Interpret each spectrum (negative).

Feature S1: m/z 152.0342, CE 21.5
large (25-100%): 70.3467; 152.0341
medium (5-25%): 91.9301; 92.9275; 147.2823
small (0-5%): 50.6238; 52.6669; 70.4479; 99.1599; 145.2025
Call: Reads as inorganic or metal-containing ion. This scan alone may not settle the call. Confidence 0.78. Retention time: 21.0 min.

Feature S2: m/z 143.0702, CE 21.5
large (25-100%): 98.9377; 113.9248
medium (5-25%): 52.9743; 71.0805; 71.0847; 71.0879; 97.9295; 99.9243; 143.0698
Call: Reads as inorganic or metal-containing ion. Confidence 0.80. The spectrum may be mixed. Retention time: 21.0 min.

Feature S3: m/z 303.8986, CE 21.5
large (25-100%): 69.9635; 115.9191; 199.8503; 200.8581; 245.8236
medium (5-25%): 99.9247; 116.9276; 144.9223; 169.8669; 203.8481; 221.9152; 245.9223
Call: Reads as inorganic or metal-containing ion. Confidence 0.80. Retention time: 21.0 min.

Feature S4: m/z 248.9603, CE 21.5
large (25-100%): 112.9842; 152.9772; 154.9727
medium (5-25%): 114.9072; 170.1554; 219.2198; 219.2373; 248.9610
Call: Reads as inorganic or metal-containing ion. Confidence 0.80. Retention time: 21.0 min.

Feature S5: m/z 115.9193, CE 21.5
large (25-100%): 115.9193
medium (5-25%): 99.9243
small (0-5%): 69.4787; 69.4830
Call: Reads as inorganic or metal-containing ion. This scan alone may not settle the call. Confidence 0.78. Retention time: 21.1 min.

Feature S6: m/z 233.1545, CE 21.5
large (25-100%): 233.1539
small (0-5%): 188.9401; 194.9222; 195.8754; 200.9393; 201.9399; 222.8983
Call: Reads as inorganic or metal-containing ion. This scan alone may not settle the call. Confidence 0.78. Retention time: 21.1 min.

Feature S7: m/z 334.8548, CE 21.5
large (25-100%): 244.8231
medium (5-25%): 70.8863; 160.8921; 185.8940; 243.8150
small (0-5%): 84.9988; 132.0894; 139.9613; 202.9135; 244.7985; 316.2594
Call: Reads as inorganic or metal-containing ion. This scan alone may not settle the call. Confidence 0.78. Retention time: 21.1 min.

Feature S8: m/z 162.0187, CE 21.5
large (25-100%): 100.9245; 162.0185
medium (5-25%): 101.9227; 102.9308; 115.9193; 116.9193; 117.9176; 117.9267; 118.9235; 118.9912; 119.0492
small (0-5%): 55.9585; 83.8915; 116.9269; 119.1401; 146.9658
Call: Reads as inorganic or metal-containing ion. Confidence 0.80. The spectrum may be mixed. Retention time: 21.1 min.

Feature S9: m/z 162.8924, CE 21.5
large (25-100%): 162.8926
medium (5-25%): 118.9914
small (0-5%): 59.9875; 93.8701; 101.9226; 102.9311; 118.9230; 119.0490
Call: Reads as inorganic or metal-containing ion. This scan alone may not settle the call. Confidence 0.78. Retention time: 21.1 min.

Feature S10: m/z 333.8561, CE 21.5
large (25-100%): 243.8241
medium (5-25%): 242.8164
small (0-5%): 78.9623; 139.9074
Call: Reads as inorganic or metal-containing ion. This scan alone may not settle the call. Confidence 0.78. Retention time: 21.1 min.

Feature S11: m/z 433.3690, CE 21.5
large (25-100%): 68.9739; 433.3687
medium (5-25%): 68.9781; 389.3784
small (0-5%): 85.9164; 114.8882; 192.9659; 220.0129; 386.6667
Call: Composition C28H49O3-; not identified further. This scan alone may not settle the call. Retention time: 21.1 min.

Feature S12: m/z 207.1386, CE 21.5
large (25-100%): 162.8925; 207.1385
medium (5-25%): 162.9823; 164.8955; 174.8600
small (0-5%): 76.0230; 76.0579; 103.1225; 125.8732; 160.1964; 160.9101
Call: Reads as inorganic or metal-containing ion. Confidence 0.80. The spectrum may be mixed. Retention time: 21.1 min.

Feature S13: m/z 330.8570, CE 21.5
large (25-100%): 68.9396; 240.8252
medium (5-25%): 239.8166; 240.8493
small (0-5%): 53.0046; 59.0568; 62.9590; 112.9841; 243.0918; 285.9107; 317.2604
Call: Reads as inorganic or metal-containing ion. This scan alone may not settle the call. Confidence 0.78. Retention time: 21.1 min.

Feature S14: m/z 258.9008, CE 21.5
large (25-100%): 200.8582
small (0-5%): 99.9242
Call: Reads as inorganic or metal-containing ion. This scan alone may not settle the call. Confidence 0.78. Retention time: 21.1 min.

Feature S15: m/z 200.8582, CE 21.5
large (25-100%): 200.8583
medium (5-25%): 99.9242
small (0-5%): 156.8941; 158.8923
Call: Reads as inorganic or metal-containing ion. Confidence 0.80. Retention time: 21.1 min.

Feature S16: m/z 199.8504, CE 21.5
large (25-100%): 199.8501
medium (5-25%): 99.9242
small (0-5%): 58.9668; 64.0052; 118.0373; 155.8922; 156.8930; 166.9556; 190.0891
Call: Reads as inorganic or metal-containing ion. Confidence 0.80. Retention time: 21.1 min.

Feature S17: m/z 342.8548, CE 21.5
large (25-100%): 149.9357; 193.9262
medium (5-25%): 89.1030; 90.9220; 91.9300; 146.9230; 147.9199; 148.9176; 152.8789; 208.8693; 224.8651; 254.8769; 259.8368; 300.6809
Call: Reads as inorganic or metal-containing ion. Confidence 0.80. Retention time: 21.1 min.

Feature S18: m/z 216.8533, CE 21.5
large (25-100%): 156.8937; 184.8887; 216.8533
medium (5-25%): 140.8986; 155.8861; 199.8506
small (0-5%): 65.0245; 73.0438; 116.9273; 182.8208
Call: Reads as inorganic or metal-containing ion. Confidence 0.80. The spectrum may be mixed. Retention time: 21.1 min.

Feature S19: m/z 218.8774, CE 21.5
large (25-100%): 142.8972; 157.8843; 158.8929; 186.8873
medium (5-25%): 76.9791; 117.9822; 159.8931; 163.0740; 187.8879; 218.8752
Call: Reads as inorganic or metal-containing ion. Confidence 0.80. Retention time: 21.1 min.

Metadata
Sample origin: Solanum lycopersicum
Mass spectrometer: Thermo Q Exactive Plus Orbitrap
Study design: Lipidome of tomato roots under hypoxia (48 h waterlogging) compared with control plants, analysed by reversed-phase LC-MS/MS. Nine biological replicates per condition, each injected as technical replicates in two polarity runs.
Material: roots
Strain: Moneymaker
Extract: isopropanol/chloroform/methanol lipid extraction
Treatment: hypoxia (48 h waterlogging)
Method: C30 reversed phase, negative mode
Data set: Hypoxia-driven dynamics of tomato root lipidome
